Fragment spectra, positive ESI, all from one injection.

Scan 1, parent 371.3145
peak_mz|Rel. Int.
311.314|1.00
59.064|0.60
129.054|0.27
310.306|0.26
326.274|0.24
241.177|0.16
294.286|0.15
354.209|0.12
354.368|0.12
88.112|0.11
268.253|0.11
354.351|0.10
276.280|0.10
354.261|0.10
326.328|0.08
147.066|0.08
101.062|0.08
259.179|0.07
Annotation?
Ion formula probably C22H43O4+. This scan alone may not settle the call. It comes off at 3.5 min.

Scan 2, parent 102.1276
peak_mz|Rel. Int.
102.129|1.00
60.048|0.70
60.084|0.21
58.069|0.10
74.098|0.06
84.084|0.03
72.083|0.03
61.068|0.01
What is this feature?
Ion formula probably C6H16N+. It comes off at 3.5 min.

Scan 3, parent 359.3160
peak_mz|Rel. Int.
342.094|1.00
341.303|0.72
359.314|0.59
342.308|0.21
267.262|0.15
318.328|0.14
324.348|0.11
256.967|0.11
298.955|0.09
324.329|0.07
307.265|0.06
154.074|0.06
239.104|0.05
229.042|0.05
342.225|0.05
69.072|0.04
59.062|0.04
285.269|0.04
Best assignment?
Ion formula probably C21H43O4+. It comes off at 3.5 min.

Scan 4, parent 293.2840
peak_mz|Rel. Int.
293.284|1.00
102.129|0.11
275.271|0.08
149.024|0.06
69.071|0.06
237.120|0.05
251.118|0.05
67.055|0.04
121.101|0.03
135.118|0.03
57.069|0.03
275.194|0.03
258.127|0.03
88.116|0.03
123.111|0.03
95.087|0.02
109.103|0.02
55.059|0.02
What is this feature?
Ion formula probably C20H37O+. It comes off at 3.6 min.

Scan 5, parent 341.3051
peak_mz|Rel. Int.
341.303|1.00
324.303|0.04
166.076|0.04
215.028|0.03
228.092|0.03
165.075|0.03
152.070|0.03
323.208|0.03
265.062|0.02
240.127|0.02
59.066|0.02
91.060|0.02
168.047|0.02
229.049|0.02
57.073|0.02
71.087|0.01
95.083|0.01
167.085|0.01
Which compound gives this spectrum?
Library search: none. No formula scored well. By mass alone: 71.087 C5H11+. It comes off at 3.6 min.

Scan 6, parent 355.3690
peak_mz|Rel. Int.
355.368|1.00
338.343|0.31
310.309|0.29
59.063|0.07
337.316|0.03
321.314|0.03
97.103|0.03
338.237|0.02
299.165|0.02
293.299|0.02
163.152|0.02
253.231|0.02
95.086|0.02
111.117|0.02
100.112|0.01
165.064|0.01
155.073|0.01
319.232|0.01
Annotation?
Ion formula probably C22H47N2O+. This scan alone may not settle the call. It comes off at 3.6 min.
Structure candidates for C22H46N2O [M+H]+, most likely first: 0.24 N-[2-(dimethylamino)ethyl]octadecanamide, CCCCCCCCCCCCCCCCCC(=O)NCCN(C)C; 0.07 N-[2-(dimethylamino)ethyl]-16-methylheptadecanamide, CC(C)CCCCCCCCCCCCCCC(=O)NCCN(C)C; 0.03 N-[3-(dimethylamino)propyl]heptadecanamide, CCCCCCCCCCCCCCCCC(=O)NCCCN(C)C; 0.66 none of these
Annotated peaks: m/z 355.368 C22H47N2O+ precursor; m/z 338.343 C22H44NO+ (loss of NH3); m/z 310.309 C20H40NO+ (loss of C2H7N); m/z 111.117 C8H15+; m/z 100.112 C6H14N+; m/z 95.086 C7H11+

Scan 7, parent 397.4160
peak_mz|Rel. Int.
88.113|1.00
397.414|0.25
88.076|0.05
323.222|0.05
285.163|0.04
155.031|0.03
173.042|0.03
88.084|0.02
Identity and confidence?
Ion formula probably C25H53N2O+. Class: Fatty Acyls. It comes off at 3.6 min.
Annotated peaks: m/z 397.414 C25H53N2O+ precursor; m/z 88.113 C5H14N+; m/z 88.076 C4H10NO+

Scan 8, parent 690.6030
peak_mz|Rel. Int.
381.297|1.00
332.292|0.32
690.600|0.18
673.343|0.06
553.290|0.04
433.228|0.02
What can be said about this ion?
Ion formula probably C41H81NNaO5+. Another ion of the same compound would help confirm this. It comes off at 3.6 min.

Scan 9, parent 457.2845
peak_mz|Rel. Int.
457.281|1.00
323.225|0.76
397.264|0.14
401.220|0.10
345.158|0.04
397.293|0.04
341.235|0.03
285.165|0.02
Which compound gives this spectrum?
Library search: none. Tentative formulas, best first: C30H37N2O2+ (84% of fragment height). Precursor loses C2H4O2 to 397.264. It comes off at 3.7 min.

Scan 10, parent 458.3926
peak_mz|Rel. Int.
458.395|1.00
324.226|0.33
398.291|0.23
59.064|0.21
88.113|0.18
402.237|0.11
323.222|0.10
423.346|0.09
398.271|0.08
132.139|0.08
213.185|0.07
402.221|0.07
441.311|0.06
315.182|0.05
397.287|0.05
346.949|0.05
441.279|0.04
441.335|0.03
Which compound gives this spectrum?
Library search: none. No formula scored well. By mass alone: 132.139 C7H18NO+, 88.113 C5H14N+. It comes off at 3.7 min.

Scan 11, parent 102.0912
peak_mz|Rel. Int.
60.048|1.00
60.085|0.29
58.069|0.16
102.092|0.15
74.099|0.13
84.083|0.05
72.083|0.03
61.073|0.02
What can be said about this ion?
Ion formula probably C5H12NO+. It comes off at 3.7 min.

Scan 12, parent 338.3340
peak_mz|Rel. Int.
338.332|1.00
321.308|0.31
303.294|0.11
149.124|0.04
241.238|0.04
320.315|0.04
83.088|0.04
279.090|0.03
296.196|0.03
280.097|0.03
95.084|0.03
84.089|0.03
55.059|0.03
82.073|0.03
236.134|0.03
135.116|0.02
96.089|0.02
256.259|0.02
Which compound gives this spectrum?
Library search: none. No formula scored well. Precursor loses NH3 to 321.308. By mass alone: 135.116 C10H15+. It comes off at 3.8 min.

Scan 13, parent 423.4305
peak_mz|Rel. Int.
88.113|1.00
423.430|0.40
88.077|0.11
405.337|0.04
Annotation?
Ion formula probably C27H55N2O+. This scan alone may not settle the call. It comes off at 3.8 min.
Annotated peaks: m/z 423.430 C27H55N2O+ precursor; m/z 88.113 C5H14N+; m/z 88.077 C4H10NO+

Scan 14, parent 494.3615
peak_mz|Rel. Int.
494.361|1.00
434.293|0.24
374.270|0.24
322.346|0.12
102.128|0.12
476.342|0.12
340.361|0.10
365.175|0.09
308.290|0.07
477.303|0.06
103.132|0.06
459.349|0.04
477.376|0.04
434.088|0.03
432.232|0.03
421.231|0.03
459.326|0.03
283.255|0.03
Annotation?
Composition C25H53NO6P+; not identified further. This scan alone may not settle the call. It comes off at 3.8 min.

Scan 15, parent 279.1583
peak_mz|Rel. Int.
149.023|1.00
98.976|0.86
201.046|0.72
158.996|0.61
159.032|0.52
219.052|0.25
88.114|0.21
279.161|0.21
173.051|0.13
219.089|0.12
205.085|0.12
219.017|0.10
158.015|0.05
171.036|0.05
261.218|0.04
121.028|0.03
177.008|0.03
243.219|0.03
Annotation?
Reads as calcium adduct ion (CaC10H27N2O4+). It comes off at 3.9 min.

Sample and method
Organism or sample type: Homo sapiens
Run details: strain: GSC 8-11; material: cultured cells; genotype: scrambled shRNA control
Study: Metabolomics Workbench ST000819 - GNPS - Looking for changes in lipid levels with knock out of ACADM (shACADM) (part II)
Tags: Metabolomics Workbench, ST000819, MS analysis
